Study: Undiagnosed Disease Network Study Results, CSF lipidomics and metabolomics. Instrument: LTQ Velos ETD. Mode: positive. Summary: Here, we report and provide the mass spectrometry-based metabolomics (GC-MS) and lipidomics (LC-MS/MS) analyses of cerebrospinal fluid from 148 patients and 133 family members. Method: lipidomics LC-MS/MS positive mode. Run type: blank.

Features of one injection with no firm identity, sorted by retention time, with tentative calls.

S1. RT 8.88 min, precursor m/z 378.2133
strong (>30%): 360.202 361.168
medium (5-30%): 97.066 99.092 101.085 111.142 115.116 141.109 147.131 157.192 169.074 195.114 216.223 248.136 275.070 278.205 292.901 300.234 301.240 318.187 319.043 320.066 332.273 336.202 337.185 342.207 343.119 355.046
Neutral losses: H2O to 360.202, C2H2O to 336.202. By mass alone: 99.092 C5H11N2+.

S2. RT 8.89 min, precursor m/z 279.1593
strong (>30%): 149.024 [C8H5O3+]
medium (5-30%): 279.157 [C16H23O4+ precursor]
weak (<5%): 93.103 104.908 128.100 159.128 248.718
C16H23O4+; most likely C16H22O4 as [M+H]+. No structure assigned. Class: Benzene and substituted derivatives. Confidence 0.89.
Ranked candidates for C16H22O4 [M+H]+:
- Diisobutyl phthalate, CC(C)COC(=O)c1ccccc1C(=O)OCC(C)C 0.15
- Dibutyl phthalate, CCCCOC(=O)c1ccccc1C(=O)OCCCC 0.06
- Octyl hydrogen phthalate, CCCCCCCCOC(=O)c1ccccc1C(=O)O 0.06
- none of these 0.73

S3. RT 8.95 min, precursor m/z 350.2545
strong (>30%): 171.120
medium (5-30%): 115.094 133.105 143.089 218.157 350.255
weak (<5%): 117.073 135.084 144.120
Ranked ion formulas (unconfirmed): C21H36NOS+ (81% of fragment height).

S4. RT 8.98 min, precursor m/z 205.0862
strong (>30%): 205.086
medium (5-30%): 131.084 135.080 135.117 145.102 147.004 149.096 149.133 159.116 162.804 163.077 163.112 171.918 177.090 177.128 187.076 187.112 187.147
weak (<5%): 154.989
Tentative composition C12H13O3+. A better scan would help confirm this.

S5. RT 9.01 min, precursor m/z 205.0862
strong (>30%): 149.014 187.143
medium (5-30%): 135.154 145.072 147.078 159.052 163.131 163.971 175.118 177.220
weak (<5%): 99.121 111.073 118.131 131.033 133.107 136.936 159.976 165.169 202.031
Tentative composition C12H13O3+. A better scan would help confirm this. Much of the strong signal is not assigned to this ion.

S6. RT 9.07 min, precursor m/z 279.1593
strong (>30%): 149.023 [C8H5O3+]
medium (5-30%): 279.160 [C16H23O4+ precursor]
weak (<5%): 114.116 134.872 256.207 261.150
C16H23O4+; most likely C16H22O4 as [M+H]+. No structure assigned. Class: Benzene and substituted derivatives. Confidence 0.77.
Ranked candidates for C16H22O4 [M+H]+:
- Diisobutyl phthalate, CC(C)COC(=O)c1ccccc1C(=O)OCC(C)C 0.26
- Dibutyl phthalate, CCCCOC(=O)c1ccccc1C(=O)OCCCC 0.06
- Octyl hydrogen phthalate, CCCCCCCCOC(=O)c1ccccc1C(=O)O 0.06
- none of these 0.62

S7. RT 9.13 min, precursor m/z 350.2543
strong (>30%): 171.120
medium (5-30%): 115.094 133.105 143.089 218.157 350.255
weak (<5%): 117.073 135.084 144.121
Ranked ion formulas (unconfirmed): C21H36NOS+ (82% of fragment height).

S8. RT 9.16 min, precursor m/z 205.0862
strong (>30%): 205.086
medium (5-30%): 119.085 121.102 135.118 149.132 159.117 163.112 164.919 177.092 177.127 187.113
Tentative composition C12H13O3+. A better scan would help confirm this.

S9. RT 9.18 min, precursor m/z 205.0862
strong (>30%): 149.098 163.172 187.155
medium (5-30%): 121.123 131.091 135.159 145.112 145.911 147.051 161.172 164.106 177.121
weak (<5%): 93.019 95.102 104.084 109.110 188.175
Tentative composition C12H13O3+. A better scan would help confirm this. Much of the strong signal is not assigned to this ion.

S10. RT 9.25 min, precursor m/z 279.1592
strong (>30%): 149.024 [C8H5O3+]
medium (5-30%): 279.157 [C16H23O4+ precursor]
weak (<5%): 106.101 123.080 137.096 145.866 217.210 224.121 261.148
[M+H]+ of C16H22O4; probably Dibutyl phthalate, CCCCOC(=O)c1ccccc1C(=O)OCCCC or a near isomer. Class: Benzene and substituted derivatives. Confidence 0.77.
Ranked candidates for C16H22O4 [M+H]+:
- Dibutyl phthalate, CCCCOC(=O)c1ccccc1C(=O)OCCCC 0.77
- Diisobutyl phthalate, CC(C)COC(=O)c1ccccc1C(=O)OCC(C)C 0.07
- Octyl hydrogen phthalate, CCCCCCCCOC(=O)c1ccccc1C(=O)O 0.04
- MEHP, CCCCC(CC)COC(=O)c1ccccc1C(=O)O 0.04
- none of these 0.08

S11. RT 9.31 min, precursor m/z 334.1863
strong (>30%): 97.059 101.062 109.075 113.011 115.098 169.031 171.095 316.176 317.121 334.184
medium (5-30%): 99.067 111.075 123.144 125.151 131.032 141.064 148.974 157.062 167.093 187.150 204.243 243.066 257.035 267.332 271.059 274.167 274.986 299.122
Neutral losses: H2O to 316.176, C2H4O2 to 274.167.

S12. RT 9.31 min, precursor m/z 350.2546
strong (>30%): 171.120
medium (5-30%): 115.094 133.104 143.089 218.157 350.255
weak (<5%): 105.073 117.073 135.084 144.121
Ranked ion formulas (unconfirmed): C21H36NOS+ (83% of fragment height).

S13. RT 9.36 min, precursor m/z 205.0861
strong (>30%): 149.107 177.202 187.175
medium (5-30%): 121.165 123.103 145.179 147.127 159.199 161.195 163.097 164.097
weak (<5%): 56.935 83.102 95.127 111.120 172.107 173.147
Composition C12H13O3+; not identified further. A better scan would help confirm this. Much of the strong signal is not assigned to this ion.

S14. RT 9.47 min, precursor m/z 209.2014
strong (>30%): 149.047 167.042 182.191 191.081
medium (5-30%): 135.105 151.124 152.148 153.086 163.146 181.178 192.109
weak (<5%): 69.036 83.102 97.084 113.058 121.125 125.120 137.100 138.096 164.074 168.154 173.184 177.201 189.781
Neutral losses: HCN to 182.191. By mass alone: 151.124 C9H15N2+.

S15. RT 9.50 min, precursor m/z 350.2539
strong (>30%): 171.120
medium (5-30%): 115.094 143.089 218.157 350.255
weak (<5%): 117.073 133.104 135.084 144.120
Ranked ion formulas (unconfirmed): C21H36NOS+ (84% of fragment height).

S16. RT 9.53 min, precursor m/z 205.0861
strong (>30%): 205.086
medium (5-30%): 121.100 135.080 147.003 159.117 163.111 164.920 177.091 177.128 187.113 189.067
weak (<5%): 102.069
Tentative composition C12H13O3+. A better scan would help confirm this.

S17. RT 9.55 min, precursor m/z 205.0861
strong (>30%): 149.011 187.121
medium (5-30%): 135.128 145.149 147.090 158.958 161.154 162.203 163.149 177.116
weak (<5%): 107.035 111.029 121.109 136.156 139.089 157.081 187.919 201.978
Composition C12H13O3+; not identified further. A better scan would help confirm this. Much of the strong signal is not assigned to this ion.

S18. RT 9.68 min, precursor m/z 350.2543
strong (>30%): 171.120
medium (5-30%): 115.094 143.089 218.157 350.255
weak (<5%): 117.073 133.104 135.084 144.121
Ranked ion formulas (unconfirmed): C21H36NOS+ (84% of fragment height).

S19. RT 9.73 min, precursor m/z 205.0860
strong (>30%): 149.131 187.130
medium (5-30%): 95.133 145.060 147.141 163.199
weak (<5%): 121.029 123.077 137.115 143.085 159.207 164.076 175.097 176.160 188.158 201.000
Tentative composition C12H13O3+. A better scan would help confirm this. Much of the strong signal is not assigned to this ion.
